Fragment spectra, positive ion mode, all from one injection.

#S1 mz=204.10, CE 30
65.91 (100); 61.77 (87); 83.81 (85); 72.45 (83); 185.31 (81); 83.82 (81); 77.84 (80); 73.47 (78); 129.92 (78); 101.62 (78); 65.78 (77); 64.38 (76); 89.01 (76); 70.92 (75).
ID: Best ion formula, uncertain: C7H14N3O4+. This spectrum alone may not be enough to confirm it. Retention time: 416 s.

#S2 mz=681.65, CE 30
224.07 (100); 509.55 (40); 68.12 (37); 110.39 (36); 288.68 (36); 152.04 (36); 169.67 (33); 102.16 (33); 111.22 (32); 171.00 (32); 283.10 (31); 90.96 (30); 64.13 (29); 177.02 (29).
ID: Ion formula C42H85N2O4+; adduct and structure open. A better scan would help confirm this. Retention time: 416 s.

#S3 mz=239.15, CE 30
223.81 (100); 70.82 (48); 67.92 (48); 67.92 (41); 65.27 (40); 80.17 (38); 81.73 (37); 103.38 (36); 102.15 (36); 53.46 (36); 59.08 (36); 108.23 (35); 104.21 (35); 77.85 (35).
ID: Ion formula C10H23O6+; adduct and structure open. A better scan would help confirm this. The spectrum may be mixed. Retention time: 417 s.

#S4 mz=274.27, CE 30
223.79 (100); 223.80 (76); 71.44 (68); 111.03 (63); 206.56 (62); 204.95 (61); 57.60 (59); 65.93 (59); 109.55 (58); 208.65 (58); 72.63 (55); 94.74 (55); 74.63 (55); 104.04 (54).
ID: Ion formula C16H36NO2+; adduct and structure open. A better scan would help confirm this. Retention time: 417 s.

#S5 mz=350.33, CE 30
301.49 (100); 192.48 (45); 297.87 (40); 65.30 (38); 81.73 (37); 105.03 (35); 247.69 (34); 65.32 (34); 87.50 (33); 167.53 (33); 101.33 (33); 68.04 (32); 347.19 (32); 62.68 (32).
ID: Best ion formula, uncertain: C19H44NO4+. A better scan would help confirm this. Retention time: 417 s.

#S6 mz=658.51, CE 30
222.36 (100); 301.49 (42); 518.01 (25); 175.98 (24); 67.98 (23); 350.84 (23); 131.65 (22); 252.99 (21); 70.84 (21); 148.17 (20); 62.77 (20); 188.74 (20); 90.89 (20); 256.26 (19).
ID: Ion formula C33H72NO11+; adduct and structure open. A better scan would help confirm this. Retention time: 417 s.

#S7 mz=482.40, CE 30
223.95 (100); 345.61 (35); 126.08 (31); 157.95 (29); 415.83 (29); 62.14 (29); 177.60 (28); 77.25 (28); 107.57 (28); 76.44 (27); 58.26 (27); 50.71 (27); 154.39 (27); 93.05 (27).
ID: Ion formula C25H56NO7+; adduct and structure open. A better scan would help confirm this. Retention time: 417 s.

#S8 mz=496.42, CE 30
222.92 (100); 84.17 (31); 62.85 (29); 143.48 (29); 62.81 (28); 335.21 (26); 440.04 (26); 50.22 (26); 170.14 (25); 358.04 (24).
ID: Ion formula C26H58NO7+; adduct and structure open. A better scan would help confirm this. Retention time: 418 s.

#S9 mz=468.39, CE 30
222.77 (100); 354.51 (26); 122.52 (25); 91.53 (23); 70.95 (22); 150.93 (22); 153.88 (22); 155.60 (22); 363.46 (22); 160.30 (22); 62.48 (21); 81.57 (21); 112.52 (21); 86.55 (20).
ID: Best ion formula, uncertain: C24H54NO7+. A better scan would help confirm this. Retention time: 418 s.

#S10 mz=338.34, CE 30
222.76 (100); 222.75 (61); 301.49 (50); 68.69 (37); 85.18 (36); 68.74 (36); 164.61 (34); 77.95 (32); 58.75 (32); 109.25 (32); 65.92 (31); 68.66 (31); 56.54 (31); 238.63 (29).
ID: Ion formula C22H44NO+; adduct and structure open. A better scan would help confirm this. Retention time: 418 s.

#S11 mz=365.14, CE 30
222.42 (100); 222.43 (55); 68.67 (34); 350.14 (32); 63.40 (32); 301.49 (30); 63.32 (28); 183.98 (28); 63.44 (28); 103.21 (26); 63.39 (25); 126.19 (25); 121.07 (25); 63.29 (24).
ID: Ion formula C20H22NaO5+; adduct and structure open. Another ion of the same compound would help confirm this. Retention time: 419 s.

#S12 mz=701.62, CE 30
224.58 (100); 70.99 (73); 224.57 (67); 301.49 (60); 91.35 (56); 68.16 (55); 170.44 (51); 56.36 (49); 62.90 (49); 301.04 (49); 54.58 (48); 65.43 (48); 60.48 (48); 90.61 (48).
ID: Best ion formula, uncertain: C42H82N2NaO4+. Another ion of the same compound would help confirm this. Retention time: 419 s.

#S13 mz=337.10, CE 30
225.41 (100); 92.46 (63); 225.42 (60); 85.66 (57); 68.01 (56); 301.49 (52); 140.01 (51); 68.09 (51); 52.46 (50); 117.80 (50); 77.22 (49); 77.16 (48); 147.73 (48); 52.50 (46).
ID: Best ion formula, uncertain: C18H18NaO5+. Another ion of the same compound would help confirm this. Retention time: 419 s.

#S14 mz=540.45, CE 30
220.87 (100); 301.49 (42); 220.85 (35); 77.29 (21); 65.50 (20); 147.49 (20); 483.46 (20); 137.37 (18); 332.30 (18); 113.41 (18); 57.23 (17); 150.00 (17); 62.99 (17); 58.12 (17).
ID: Ion formula C28H62NO8+; adduct and structure open. A better scan would help confirm this. Retention time: 420 s.

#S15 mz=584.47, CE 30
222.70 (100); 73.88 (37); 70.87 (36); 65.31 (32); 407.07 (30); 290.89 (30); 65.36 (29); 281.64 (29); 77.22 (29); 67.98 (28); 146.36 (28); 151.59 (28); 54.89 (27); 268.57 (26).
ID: Best ion formula, uncertain: C30H66NO9+. A better scan would help confirm this. Retention time: 420 s.

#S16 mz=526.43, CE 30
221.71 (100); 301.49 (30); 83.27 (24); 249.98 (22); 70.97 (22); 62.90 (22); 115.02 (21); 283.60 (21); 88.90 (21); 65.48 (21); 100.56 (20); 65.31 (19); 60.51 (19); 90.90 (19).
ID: Ion formula C27H60NO8+; adduct and structure open. A better scan would help confirm this. Retention time: 420 s.

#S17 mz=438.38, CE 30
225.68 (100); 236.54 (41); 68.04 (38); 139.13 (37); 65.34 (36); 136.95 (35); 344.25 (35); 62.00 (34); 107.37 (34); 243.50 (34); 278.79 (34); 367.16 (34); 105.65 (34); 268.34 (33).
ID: Ion formula C23H52NO6+; adduct and structure open. A better scan would help confirm this. Retention time: 420 s.

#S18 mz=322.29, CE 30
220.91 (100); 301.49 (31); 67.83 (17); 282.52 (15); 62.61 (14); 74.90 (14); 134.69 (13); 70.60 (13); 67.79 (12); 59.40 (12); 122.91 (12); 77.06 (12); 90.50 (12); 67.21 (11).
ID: Likely siloxane background ion. A better scan would help confirm this. Retention time: 421 s.

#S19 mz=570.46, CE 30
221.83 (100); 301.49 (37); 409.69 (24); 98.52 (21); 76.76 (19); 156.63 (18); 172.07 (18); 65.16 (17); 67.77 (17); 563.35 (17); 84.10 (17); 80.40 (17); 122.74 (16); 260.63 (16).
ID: Ion formula C29H64NO9+; adduct and structure open. A better scan would help confirm this. Retention time: 421 s.

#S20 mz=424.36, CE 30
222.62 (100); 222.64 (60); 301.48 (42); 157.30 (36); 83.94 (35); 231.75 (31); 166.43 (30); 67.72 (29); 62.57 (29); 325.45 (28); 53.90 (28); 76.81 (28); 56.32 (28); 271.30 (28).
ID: Best ion formula, uncertain: C22H50NO6+. A better scan would help confirm this. Retention time: 421 s.

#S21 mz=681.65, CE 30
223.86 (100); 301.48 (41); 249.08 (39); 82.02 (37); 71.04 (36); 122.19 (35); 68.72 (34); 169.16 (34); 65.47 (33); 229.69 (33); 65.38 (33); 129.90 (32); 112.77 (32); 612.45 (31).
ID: Ion formula C42H85N2O4+; adduct and structure open. A better scan would help confirm this. Retention time: 422 s.

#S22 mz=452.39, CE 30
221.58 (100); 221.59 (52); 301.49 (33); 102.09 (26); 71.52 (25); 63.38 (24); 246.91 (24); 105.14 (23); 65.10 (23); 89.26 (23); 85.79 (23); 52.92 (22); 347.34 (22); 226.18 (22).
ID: Ion formula C24H54NO6+; adduct and structure open. A better scan would help confirm this. Retention time: 422 s.

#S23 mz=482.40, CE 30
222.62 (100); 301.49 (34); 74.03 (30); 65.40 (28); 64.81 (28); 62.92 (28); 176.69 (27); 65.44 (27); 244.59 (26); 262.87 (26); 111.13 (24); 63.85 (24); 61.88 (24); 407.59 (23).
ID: Ion formula C25H56NO7+; adduct and structure open. A better scan would help confirm this. Retention time: 422 s.

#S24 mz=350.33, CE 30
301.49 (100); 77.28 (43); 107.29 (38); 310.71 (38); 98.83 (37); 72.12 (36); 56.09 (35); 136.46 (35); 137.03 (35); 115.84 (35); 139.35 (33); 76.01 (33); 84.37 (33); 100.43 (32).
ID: Best ion formula, uncertain: C19H44NO4+. A better scan would help confirm this. Retention time: 423 s.

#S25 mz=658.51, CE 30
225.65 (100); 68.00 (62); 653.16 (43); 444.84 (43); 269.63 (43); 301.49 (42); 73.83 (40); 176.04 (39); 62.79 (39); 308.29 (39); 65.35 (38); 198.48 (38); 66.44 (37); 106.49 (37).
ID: Ion formula C33H72NO11+; adduct and structure open. A better scan would help confirm this. Retention time: 423 s.

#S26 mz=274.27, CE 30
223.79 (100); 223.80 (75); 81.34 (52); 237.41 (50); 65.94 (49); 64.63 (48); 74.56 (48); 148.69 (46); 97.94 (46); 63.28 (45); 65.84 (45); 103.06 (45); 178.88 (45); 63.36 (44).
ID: Ion formula C16H36NO2+; adduct and structure open. A better scan would help confirm this. Retention time: 423 s.

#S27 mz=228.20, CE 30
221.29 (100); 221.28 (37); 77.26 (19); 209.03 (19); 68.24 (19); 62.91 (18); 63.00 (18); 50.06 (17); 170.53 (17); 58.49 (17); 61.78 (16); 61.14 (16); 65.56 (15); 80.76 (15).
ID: Ion formula C13H26NO2+; adduct and structure open. A better scan would help confirm this. Retention time: 423 s.

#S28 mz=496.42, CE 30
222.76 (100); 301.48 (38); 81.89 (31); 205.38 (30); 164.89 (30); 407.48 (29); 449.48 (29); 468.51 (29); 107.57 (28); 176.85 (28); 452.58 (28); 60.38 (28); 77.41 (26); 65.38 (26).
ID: Ion formula C26H58NO7+; adduct and structure open. A better scan would help confirm this. Retention time: 423 s.

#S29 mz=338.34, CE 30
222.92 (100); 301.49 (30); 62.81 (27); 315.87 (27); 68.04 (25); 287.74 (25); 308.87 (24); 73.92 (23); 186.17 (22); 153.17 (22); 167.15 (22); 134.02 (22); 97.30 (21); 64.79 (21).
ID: Ion formula C22H44NO+; adduct and structure open. A better scan would help confirm this. Retention time: 424 s.

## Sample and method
Mass spectrometer: Thermo Q Exactive HF-X Orbitrap
Study design: Lipidomics of plasma lipoprotein fractions separated by size exclusion chromatography from transgenic mice carrying human PNPLA3 I148M or wild-type PNPLA3. The aim is to compare triglyceride abundance across VLDL fractions to assess VLDL secretion differences.
Preparation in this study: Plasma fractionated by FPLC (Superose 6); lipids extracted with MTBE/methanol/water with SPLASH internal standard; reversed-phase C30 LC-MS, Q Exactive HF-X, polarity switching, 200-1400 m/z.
Method: reversed phase C30, polarity switching
Run type: pooled QC
This injection: chromatography: Reversed phase; Thermo Accucore C30 (150 x 2.1 mm, 2.6 µm); material: Blood (plasma)
Data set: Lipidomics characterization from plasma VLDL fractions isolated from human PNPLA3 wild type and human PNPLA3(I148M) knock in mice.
